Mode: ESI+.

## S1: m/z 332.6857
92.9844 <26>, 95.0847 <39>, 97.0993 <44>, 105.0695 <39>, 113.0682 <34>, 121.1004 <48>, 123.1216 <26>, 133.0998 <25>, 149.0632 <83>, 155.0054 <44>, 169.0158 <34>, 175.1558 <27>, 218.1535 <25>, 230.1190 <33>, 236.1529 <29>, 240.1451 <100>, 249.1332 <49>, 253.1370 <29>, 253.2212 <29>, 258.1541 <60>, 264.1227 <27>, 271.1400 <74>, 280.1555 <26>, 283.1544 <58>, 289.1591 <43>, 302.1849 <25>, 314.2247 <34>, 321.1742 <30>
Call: Small ions: 121.1004 C9H13+, 105.0695 C8H9+, 95.0847 C7H11+. Eluted at 6.2 min.

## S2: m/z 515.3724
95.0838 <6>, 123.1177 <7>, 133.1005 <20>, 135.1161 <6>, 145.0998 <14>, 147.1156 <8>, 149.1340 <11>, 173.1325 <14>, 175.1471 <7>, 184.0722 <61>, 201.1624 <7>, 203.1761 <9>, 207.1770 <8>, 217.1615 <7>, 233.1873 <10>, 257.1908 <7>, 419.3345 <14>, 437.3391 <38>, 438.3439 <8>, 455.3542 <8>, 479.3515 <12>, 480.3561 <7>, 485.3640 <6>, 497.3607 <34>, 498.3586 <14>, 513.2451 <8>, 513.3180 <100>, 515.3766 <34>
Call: Precursor loses H2O to 497.3607, 2 H2O to 479.3515. Small ions: 173.1325 C13H17+, 135.1161 C10H15+, 133.1005 C10H13+. Eluted at 6.4 min.

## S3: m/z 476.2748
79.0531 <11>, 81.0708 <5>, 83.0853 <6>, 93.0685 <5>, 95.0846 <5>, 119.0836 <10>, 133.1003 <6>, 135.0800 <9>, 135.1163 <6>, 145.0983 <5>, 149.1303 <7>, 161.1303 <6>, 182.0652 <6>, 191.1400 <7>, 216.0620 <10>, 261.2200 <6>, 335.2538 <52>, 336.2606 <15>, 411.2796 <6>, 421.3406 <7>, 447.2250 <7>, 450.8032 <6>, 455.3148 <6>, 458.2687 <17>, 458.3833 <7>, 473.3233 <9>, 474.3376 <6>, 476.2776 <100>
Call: Best ion formula, uncertain: C23H43NO7P+. This scan alone may not settle the call. Eluted at 6.5 min.

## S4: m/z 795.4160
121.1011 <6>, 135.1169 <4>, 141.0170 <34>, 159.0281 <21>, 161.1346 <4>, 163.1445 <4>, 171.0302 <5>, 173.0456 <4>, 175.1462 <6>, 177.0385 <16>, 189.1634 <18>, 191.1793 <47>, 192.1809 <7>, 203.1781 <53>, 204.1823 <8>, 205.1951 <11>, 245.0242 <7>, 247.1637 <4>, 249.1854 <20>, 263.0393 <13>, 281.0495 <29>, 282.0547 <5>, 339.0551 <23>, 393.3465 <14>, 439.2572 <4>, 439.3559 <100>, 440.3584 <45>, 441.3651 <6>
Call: [M+H]+ of C41H62O15; a weak lead is Betavulgaroside IV, CC1(C)CCC2(C(=O)O)CCC3(C)C(=CCC4C5(C)CCC(OC6OC(C(=O)O)C(O)C(OC(OCC(=O)O)C(O)C(=O)O)C6O)C(C)(C)C5CCC43C)C2C1 or something close to it. (p = 0.68). Eluted at 6.5 min.
Chance of each structure for C41H62O15 [M+H]+: 68% Betavulgaroside IV, CC1(C)CCC2(C(=O)O)CCC3(C)C(=CCC4C5(C)CCC(OC6OC(C(=O)O)C(O)C(OC(OCC(=O)O)C(O)C(=O)O)C6O)C(C)(C)C5CCC43C)C2C1 | 32% other
Fragment ions: m/z 121.1011 C9H13+ | m/z 135.1169 C10H15+ | m/z 141.0170 C6H5O4+ | m/z 159.0281 C6H7O5+ | m/z 177.0385 C6H9O6+ | m/z 189.1634 C14H21+ | m/z 191.1793 C14H23+ | m/z 205.1951 C15H25+ | m/z 249.1854 C16H25O2+ | m/z 263.0393 C9H11O9+ | m/z 281.0495 C9H13O10+ | m/z 339.0551 C11H15O12+ | m/z 439.3559 C30H47O2+

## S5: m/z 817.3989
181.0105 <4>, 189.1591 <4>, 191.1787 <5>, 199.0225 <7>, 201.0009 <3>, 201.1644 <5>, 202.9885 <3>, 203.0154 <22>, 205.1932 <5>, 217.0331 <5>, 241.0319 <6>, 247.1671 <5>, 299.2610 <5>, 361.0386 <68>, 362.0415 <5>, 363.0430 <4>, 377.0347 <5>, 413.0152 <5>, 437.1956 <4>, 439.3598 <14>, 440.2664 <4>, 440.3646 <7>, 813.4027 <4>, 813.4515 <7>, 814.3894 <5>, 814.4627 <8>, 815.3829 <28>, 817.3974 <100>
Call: Likely formula C41H62O15 ([M+Na]+, ion C41H62NaO15+). Likely class: Prenol lipids. (p = 0.75). Eluted at 6.6 min.
Chance of each structure for C41H62O15 [M+Na]+: 38% Betavulgaroside IV, CC1(C)CCC2(C(=O)O)CCC3(C)C(=CCC4C5(C)CCC(OC6OC(C(=O)O)C(O)C(OC(OCC(=O)O)C(O)C(=O)O)C6O)C(C)(C)C5CCC43C)C2C1 | 62% other
Fragment ions: m/z 181.0105 C6H6NaO5+ | m/z 191.1787 C14H23+ | m/z 199.0225 C8H7O6+ | m/z 201.0009 C5H6NaO7+ | m/z 201.1644 C15H21+ | m/z 203.0154 C5H8NaO7+ | m/z 217.0331 C8H9O7+ | m/z 241.0319 C8H10NaO7+ | m/z 247.1671 C14H24NaO2+ | m/z 437.1956 C26H29O6+ | m/z 440.3646 C30H48O2+• | m/z 817.3974 precursor

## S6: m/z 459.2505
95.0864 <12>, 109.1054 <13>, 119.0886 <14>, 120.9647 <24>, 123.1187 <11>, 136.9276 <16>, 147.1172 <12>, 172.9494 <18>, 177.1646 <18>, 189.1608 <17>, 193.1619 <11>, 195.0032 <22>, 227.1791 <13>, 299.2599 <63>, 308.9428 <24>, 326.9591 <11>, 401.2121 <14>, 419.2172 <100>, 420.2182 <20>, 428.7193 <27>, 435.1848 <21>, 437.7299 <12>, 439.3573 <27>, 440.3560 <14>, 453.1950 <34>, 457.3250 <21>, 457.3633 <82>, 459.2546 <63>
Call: Small ions: 147.1172 C11H15+. Eluted at 6.7 min.

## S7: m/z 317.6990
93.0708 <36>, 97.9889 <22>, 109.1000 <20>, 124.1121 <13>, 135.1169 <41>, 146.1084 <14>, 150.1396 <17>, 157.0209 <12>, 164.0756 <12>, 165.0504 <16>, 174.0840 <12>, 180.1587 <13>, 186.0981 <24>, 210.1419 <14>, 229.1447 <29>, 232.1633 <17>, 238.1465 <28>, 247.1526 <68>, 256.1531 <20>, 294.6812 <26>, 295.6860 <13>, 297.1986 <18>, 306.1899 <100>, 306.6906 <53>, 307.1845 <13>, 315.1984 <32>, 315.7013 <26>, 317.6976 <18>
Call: No annotation. Eluted at 6.8 min.

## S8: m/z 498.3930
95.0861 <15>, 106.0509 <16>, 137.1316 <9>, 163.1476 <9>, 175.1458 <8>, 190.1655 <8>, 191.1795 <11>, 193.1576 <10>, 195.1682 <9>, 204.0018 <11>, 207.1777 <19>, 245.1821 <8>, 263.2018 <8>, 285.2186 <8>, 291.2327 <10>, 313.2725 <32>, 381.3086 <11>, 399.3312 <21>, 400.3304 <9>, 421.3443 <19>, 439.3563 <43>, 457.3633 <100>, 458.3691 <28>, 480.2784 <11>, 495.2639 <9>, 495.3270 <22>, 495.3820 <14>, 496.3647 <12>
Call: Best ion formula, uncertain: C32H52NO3+. Eluted at 7.0 min.

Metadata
Organism: Mus musculus
Instrument: maXis
Material: feces
Treatment: poly I:C, Streptococcus
Project: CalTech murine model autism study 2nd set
